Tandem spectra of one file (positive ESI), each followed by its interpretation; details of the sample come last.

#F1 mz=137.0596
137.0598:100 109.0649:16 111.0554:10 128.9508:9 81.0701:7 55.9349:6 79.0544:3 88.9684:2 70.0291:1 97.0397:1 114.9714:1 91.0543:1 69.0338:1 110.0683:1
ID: The ion is C8H9O2+. RT 8.5 min.

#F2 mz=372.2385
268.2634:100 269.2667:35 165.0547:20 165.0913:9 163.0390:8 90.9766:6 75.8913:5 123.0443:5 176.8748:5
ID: Low-mass fragments fit 165.0913 C10H13O2+, 123.0443 C7H7O2+. RT 9.2 min.

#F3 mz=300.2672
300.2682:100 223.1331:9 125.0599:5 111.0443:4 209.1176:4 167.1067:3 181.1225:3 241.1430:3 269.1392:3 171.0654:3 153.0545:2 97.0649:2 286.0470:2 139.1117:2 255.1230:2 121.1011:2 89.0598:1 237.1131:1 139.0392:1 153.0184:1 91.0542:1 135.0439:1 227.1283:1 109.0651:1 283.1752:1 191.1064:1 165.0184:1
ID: Low-mass fragments fit 121.1011 C9H13+, 97.0649 C6H9O+, 91.0542 C7H7+, 89.0598 C4H9O2+. RT 8.5 min.

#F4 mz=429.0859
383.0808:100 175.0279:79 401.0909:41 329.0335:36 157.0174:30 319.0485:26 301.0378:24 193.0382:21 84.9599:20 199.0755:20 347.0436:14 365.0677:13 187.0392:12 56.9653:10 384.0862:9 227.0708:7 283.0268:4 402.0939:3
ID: Losses from the precursor: CO to 401.0909, CH2O2 to 383.0808. RT 9.3 min.

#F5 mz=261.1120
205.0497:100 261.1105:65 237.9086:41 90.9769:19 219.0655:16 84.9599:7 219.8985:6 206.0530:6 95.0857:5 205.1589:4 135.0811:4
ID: Losses from the precursor: C3H6 to 219.0655, C4H8 to 205.0497. Low-mass fragments fit 95.0857 C7H11+. RT 9.1 min.

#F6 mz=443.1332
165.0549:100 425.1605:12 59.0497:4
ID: Formula candidates: C23H23O9+ (59% of fragment height). Top candidate: [M+H]+ of C23H22O9. RT 8.3 min.

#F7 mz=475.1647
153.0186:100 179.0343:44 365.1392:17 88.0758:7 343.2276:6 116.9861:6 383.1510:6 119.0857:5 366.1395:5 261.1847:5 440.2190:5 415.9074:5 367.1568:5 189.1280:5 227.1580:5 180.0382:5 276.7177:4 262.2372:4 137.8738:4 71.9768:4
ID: Low-mass fragments fit 119.0857 C9H11+, 88.0758 C4H10NO+. RT 9.6 min.

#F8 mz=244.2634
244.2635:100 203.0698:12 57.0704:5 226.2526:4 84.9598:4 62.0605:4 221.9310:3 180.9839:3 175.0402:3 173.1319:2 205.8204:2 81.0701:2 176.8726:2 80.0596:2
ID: Best ion formula, uncertain: C15H34NO+. RT 8.3 min.

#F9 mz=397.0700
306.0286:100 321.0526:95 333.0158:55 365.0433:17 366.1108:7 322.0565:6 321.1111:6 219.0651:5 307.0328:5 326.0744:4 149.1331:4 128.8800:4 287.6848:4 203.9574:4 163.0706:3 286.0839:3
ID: Best ion formula, uncertain: C18H18ClO8+. RT 8.9 min.
Chance of each structure for C18H17ClO8 [M+H]+: Penicillither, COC(=O)c1cc(O)cc(OC)c1Oc1c(Cl)c(C)cc(O)c1C(=O)OC 0.12; methyl chloroasterrate, COC(=O)c1cc(O)cc(OC)c1Oc1cc(C)c(Cl)c(O)c1C(=O)OC 0.10; Chrysine D, COC(=O)c1c(O)cc(C)c(Cl)c1Oc1c(OC)cc(OC)cc1C(=O)O 0.05; Pestalotether C, COC(=O)c1cc(OC)c(Cl)c(Oc2cc(C)cc(O)c2C(=O)OC)c1O 0.04; Pestalotether A, COC(=O)c1cc(OC)c(Cl)c(O)c1Oc1cc(C)cc(O)c1C(=O)OC 0.03; not listed 0.66
Annotated peaks: 219.0651: C12H11O4+; 306.0286: C15H11ClO5+•; 321.0526: C16H14ClO5+; 333.0158: C16H10ClO6+; 365.0433: C17H14ClO7+

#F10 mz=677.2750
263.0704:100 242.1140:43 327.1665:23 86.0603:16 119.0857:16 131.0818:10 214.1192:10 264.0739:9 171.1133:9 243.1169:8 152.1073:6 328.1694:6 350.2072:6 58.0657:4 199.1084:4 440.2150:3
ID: Low-mass fragments fit 171.1133 C8H15N2O2+, 152.1073 C9H14NO+, 131.0818 C5H11N2O2+, 119.0857 C9H11+, 86.0603 C4H8NO+. RT 9.5 min.

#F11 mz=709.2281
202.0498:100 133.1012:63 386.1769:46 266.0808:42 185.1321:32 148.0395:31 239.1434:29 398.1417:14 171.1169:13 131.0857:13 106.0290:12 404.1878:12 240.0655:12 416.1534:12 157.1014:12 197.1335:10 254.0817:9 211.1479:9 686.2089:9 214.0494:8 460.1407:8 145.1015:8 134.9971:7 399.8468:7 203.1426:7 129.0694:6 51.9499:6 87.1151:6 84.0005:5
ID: Low-mass fragments fit 171.1169 C13H15+, 157.1014 C12H13+, 145.1015 C11H13+, 133.1012 C10H13+, 131.0857 C10H11+, 129.0694 C10H9+. RT 8.3 min.

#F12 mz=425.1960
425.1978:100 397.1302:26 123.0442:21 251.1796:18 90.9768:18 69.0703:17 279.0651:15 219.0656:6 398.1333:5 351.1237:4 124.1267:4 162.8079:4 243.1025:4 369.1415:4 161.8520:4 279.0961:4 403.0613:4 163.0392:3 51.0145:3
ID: Best ion formula, uncertain: C25H29O6+. RT 8.8 min.
Chance of each structure for C25H28O6 [M+H]+: C=C(C)C(O)Cc1c(O)c(CC=C(C)C)cc2c1OCC(c1ccc(O)cc1O)C2=O 0.13; C=C(C)C(O)Cc1cc2c(c(CC=C(C)C)c1O)OCC(c1ccc(O)cc1O)C2=O 0.07; not listed 0.80
Annotated peaks: 69.0703: C5H9+; 123.0442: C7H7O2+; 163.0392: C9H7O3+; 219.0656: C12H11O4+; 243.1025: C15H15O3+; 251.1796: C19H23+; 279.0651: C17H11O4+; 351.1237: C21H19O5+; 425.1978: C25H29O6+ (precursor)

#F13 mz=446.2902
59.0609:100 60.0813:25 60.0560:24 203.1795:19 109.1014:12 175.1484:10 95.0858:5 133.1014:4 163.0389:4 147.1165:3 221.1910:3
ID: Low-mass fragments fit 109.1014 C8H13+, 60.0813 C3H10N+, 59.0609 C2H7N2+. RT 8.4 min.

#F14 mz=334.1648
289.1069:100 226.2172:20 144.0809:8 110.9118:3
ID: Best ion formula, uncertain: C18H24NO5+. RT 8.7 min.
Annotated peaks: 144.0809: C10H10N+; 289.1069: C16H17O5+

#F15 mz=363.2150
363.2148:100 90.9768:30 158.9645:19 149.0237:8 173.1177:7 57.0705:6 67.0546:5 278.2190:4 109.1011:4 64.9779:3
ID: Low-mass fragments fit 173.1177 C9H17O3+, 109.1011 C8H13+, 67.0546 C5H7+, 57.0705 C4H9+. RT 8.2 min.

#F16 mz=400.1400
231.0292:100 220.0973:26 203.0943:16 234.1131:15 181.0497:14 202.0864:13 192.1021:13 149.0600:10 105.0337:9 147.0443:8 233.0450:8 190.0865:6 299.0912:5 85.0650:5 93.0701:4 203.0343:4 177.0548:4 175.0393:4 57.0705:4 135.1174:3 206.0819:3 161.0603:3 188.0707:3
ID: Best ion formula, uncertain: C21H22NO7+. RT 9.6 min.
Annotated peaks: 85.0650: C5H9O+; 93.0701: C7H9+; 105.0337: C7H5O+; 147.0443: C9H7O2+; 149.0600: C9H9O2+; 177.0548: C10H9O3+; 181.0497: C9H9O4+; 190.0865: C11H12NO2+; 192.1021: C11H14NO2+; 202.0864: C12H12NO2+; 203.0343: C11H7O4+; 203.0943: C12H13NO2+•; 220.0973: C12H14NO3+; 231.0292: C12H7O5+; 233.0450: C12H9O5+; 234.1131: C13H16NO3+; 299.0912: C17H15O5+

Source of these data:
Mass spectrometer: Q-Exactive plus
Sample metadata: dose: concentration level 1; run type: standard; material: NIH standard mixture; method: MS1 resolution 35K, TOP4
Title: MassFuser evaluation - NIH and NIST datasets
